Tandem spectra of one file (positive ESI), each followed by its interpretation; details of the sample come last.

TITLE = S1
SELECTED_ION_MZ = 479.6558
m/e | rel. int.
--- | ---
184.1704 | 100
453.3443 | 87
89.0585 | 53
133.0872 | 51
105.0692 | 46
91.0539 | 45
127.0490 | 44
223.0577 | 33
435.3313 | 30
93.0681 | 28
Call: Low-mass fragments fit 91.0539 C7H7+. tR 4.9 min.

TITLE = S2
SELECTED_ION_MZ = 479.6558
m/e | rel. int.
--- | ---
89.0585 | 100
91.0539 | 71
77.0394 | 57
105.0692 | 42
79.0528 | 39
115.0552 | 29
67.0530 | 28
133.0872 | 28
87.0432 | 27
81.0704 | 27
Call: Low-mass fragments fit 91.0539 C7H7+, 81.0704 C6H9+. tR 5.0 min.

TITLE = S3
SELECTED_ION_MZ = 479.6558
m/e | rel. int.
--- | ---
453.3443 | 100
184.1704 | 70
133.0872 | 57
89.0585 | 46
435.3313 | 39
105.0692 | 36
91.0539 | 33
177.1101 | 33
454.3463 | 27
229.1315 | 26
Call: Low-mass fragments fit 91.0539 C7H7+. tR 5.0 min.

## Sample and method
Organism listed for the study: Water
Study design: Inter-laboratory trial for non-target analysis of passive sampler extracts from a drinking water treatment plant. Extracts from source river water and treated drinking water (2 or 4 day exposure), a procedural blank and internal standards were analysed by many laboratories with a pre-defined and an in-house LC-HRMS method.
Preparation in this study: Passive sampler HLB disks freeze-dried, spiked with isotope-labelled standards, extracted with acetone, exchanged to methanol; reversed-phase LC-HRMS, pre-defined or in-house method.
Material: river water passive sampler extract
Method: in-house method, reversed-phase LC-HRMS
